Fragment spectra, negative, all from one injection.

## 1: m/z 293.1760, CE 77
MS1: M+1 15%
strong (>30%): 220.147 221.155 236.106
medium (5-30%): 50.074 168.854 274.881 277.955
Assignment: Formula candidates: C17H25O4- 0.84. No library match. RT 11.0 min.

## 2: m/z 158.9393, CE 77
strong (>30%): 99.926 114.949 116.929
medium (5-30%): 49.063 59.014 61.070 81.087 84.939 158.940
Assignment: Reads as inorganic or metal-containing ion. RT 11.0 min.

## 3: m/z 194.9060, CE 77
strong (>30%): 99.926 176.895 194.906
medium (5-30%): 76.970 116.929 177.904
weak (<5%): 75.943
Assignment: Reads as inorganic or metal-containing ion. RT 11.0 min.

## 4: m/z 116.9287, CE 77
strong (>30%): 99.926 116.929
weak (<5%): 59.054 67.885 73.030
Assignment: Reads as inorganic or metal-containing ion. RT 11.0 min.

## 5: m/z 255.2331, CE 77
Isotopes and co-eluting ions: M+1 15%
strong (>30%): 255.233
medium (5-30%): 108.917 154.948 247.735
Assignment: The ion is C16H31O2-. RT 11.0 min.

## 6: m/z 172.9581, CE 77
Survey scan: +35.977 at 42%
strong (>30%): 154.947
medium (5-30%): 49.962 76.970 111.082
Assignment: Tentative composition C2H5O5S2-. This scan alone may not settle the call. RT 11.0 min.
Annotated peaks: 76.970 CHO2S- (CH4O3S lost); 154.947 C2H3O4S2- (H2O lost)

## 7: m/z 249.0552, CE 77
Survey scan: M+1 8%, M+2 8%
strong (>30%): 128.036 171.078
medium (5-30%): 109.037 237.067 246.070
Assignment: [M-H]- of C8H14N2O5S; best candidate, uncertain: gamma-Glutamylcysteine, NC(CCC(=O)NC(CS)C(=O)O)C(=O)O. Likely class: Carboxylic acids and derivatives. RT 11.0 min.
Possible structures for C8H14N2O5S [M-H]- (probability): gamma-Glutamylcysteine, NC(CCC(=O)NC(CS)C(=O)O)C(=O)O: 53%; glutamylcysteine, NC(CCC(=O)O)C(=O)NC(CS)C(=O)O: 10%; Cys-Glu, NC(CS)C(=O)NC(CCC(=O)O)C(=O)O: 7%; none of these: 30%
Annotated peaks: 128.036 C5H6NO3-; 171.078 C7H11N2O3- (CH2O2S lost)

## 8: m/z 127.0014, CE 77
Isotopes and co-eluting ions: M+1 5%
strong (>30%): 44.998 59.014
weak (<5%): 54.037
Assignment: Probably not a sample metabolite as such: salt cluster ion, C3H4O4Na-. RT 11.0 min.

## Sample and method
Mass spectrometer: Thermo Orbitrap Exploris 240
This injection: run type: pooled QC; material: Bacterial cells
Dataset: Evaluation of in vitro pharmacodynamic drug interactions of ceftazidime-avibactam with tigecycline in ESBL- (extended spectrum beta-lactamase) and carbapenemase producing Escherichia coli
